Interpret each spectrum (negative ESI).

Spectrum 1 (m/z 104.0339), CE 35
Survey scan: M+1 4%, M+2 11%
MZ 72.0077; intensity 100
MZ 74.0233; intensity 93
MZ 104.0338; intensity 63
Precursor loses CH2O to 74.0233, CH4O to 72.0077. No formula scored well. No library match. RT 7.5 min.

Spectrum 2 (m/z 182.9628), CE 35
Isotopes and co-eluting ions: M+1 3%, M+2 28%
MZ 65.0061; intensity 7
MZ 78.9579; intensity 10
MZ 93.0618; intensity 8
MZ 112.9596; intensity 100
Likely inorganic or metal-containing ion. RT 8.7 min.

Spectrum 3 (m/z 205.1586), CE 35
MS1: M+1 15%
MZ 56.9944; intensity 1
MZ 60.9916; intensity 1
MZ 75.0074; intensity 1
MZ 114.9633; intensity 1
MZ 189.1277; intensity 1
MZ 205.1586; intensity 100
Best ion formula, uncertain: C14H21O-. RT 1.8 min.

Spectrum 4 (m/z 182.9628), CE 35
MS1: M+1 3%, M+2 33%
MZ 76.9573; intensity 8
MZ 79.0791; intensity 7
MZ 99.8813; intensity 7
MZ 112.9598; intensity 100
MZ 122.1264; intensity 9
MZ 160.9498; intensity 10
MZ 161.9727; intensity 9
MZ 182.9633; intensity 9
Likely inorganic or metal-containing ion. RT 3.5 min.

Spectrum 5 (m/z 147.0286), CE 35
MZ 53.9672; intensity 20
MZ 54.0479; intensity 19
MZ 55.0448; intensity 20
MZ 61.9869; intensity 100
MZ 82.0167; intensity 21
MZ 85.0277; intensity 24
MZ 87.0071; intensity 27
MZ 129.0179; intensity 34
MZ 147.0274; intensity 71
Precursor loses H2O to 129.0179. No formula scored well. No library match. The spectrum may be mixed. RT 12.5 min.

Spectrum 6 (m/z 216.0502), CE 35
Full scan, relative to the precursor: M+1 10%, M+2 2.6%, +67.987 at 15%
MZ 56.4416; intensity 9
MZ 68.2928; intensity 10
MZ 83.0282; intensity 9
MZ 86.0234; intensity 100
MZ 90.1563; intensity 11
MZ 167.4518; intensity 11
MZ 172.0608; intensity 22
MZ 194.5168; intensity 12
Composition C8H10NO6-; not identified further. This scan alone may not settle the call. RT 12.8 min.

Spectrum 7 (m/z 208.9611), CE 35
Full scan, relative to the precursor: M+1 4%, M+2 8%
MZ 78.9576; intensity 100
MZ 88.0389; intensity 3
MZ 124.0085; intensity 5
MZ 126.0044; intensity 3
Likely inorganic or metal-containing ion. RT 7.2 min.

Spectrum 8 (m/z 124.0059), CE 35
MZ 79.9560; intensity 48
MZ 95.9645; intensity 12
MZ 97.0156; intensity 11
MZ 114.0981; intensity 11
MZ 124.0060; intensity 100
Likely inorganic or metal-containing ion. The spectrum may be mixed. RT 4.9 min.

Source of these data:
Source: Mus musculus
Instrument: Thermo Q Exactive Orbitrap
Sample metadata: genotype: wild type; material: placenta; method: HILIC, polarity switching, 13C-glucose tracing; chromatography: HILIC; SeQuant ZIC-HILIC (150 x 2.1mm,5um)
Dataset: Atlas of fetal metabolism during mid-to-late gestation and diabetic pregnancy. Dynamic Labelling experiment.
